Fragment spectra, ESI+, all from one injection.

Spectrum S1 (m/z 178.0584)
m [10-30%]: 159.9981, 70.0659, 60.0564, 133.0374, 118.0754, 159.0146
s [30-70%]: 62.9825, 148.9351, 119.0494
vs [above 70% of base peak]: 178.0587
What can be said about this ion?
Ion formula probably C6H9N3NaO2+. Elutes at 0.3 min.

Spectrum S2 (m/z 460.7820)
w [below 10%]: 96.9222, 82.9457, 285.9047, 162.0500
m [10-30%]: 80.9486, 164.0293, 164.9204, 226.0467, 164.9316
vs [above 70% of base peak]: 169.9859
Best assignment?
Likely inorganic or metal-containing ion. Elutes at 0.3 min.

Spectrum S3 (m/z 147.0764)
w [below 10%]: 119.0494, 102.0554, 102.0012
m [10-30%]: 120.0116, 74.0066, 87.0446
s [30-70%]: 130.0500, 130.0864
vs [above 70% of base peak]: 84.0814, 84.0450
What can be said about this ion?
[M+H]+ of C5H10N2O3, probably Glutamine, NC(=O)CCC(N)C(=O)O. Elutes at 0.3 min.

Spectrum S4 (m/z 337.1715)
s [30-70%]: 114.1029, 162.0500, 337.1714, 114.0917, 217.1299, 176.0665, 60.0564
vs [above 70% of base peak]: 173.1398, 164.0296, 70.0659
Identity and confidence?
Ion C12H25N4O7+, likely [M+H]+ of C12H24N4O7; structure open. A better scan would help confirm this. Elutes at 0.3 min.
Fragment ions: 70.0659 = C4H8N+ | 114.0917 = C6H12NO+ | 114.1029 = C5H12N3+ | 164.0296 = C3H6N3O5+ | 173.1398 = C7H17N4O+ | 176.0665 = C5H10N3O4+ | 217.1299 = C8H17N4O3+ | 337.1714 = precursor
Ranked candidates for C12H24N4O7 [M+H]+: N2-Fructopyranosylarginine, N=C(N)NCCCC(NCC1(O)OCC(O)C(O)C1O)C(=O)O: 0.09 | NC(N)=NCCCC(NCC(=O)C(O)C(O)C(O)CO)C(=O)O: 0.05 | NC(N)=NCCCC(NC1C(O)OC(CO)C(O)C1O)C(=O)O: 0.03 | none of these: 0.83

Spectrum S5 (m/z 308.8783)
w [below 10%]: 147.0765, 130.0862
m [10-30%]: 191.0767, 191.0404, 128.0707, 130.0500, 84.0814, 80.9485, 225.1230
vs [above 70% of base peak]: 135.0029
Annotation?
By mass alone: 84.0814 C5H10N+. Formula: undetermined. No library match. Elutes at 0.3 min.

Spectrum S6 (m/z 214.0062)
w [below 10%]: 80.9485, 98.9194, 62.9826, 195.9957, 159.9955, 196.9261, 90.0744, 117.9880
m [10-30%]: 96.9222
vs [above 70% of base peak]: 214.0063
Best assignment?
Likely inorganic or metal-containing ion. Elutes at 0.3 min.

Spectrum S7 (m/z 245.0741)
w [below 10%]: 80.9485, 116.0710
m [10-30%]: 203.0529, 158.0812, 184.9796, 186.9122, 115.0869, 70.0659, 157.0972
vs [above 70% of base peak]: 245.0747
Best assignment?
Ion C7H14N2NaO6+, likely [M+Na]+ of C7H14N2O6; structure open. A better scan would help confirm this. Elutes at 0.4 min.
Fragment ions: 70.0659 = C4H8N+ | 115.0869 = C5H11N2O+ | 116.0710 = C5H10NO2+ | 158.0812 = C7H12NO3+ (H2NNaO3 lost) | 203.0529 = C6H12NaO6+ (CH2N2 lost) | 245.0747 = precursor

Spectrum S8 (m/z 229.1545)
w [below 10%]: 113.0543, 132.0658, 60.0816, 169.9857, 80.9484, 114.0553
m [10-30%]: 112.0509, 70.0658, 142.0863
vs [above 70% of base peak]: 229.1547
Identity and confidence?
Ion formula probably C11H21N2O3+. Elutes at 0.3 min.
Fragment ions: 60.0816 = C3H10N+ | 70.0658 = C4H8N+ | 132.0658 = C5H10NO3+ (C6H11N lost) | 142.0863 = C7H12NO2+ (C4H9NO lost) | 229.1547 = precursor

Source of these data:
Organism: Rattus norvegicus
Instrument: Q Exactive
Study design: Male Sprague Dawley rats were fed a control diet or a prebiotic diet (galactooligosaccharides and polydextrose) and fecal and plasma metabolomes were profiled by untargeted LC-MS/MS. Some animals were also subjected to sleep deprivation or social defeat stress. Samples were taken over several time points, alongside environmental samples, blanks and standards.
Material: blood plasma
Latitude and longitude as deposited: 42.06 N, 87.67 W
Extract: methanol-water methanol-water (4:1)
Strain: Sprague Dawley
Time: time point 4
Sleep: ad libitum
Treatment: control diet
Method: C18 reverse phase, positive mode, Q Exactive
Project: ONR Primary - Stool and Plasma
Tags: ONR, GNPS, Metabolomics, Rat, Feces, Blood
